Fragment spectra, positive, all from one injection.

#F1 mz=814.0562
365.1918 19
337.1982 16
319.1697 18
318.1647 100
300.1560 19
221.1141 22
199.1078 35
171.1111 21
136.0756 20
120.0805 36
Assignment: No formula scored well. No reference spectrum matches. Observed at 286 s.

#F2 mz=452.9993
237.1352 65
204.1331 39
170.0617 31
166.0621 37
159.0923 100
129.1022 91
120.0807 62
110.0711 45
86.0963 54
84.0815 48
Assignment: Low-mass fragments fit 86.0963 C5H12N+, 84.0815 C5H10N+. Possible markers: 86.0963 (leucine or isoleucine immonium), 84.0815 (lysine or pipecolate immonium). No formula scored well. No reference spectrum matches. Observed at 251 s.

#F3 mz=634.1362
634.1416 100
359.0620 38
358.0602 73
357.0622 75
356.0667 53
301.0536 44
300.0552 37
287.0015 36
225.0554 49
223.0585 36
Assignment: Formula candidates: C28H28NO16+ (100% of fragment height). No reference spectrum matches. Observed at 564 s.

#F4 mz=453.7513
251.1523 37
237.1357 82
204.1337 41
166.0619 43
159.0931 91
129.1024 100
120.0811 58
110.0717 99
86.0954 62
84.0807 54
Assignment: Low-mass fragments fit 86.0954 C5H12N+, 84.0807 C5H10N+. Possible markers: 86.0954 (leucine or isoleucine immonium), 84.0807 (lysine or pipecolate immonium). No formula scored well. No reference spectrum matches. Observed at 251 s.

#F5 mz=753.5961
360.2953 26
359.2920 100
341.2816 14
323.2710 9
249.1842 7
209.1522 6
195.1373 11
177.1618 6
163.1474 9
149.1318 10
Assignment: Ion formula probably C48H81O6+. This scan alone may not settle the call. Confidence 0.80. Observed at 448 s.

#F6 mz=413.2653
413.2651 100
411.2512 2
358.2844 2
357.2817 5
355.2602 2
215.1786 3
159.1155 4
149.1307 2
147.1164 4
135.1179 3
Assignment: C24H38NaO4+; most likely C24H38O4 as [M+Na]+. No structure assigned. Likely class: Steroids and steroid derivatives. Confidence 0.78. Observed at 379 s.

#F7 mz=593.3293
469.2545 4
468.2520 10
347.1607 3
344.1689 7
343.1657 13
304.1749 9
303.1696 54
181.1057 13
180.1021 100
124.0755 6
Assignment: Tentatively Urobilinogen, CCC1=C(C)C(Cc2[nH]c(Cc3[nH]c(CC4NC(=O)C(C)=C4CC)c(C)c3CCC(=O)O)c(CCC(=O)O)c2C)NC1=O (C33H44N4O6, [M+H]+). Likely class: Tetrapyrroles and derivatives. Confidence 0.64. Observed at 357 s.
Structure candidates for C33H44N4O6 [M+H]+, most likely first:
  Urobilinogen, CCC1=C(C)C(Cc2[nH]c(Cc3[nH]c(CC4NC(=O)C(C)=C4CC)c(C)c3CCC(=O)O)c(CCC(=O)O)c2C)NC1=O, p=0.64
  CCC1=C(C)C(Cc2[nH]c(Cc3[nH]c(CC4NC(=O)C(CC)=C4C)c(C)c3CCC(=O)O)c(CCC(=O)O)c2C)NC1=O, p=0.06
  none of these, p=0.30

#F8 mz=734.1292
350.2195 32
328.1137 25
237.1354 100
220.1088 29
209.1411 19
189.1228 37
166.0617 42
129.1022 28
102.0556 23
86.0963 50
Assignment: Low-mass fragments fit 102.0556 C4H8NO2+, 86.0963 C5H12N+. Possible markers: 86.0963 (leucine or isoleucine immonium). No formula scored well. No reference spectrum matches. Observed at 269 s.

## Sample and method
Organism or sample type: Rattus norvegicus
Acquired on: impact
Study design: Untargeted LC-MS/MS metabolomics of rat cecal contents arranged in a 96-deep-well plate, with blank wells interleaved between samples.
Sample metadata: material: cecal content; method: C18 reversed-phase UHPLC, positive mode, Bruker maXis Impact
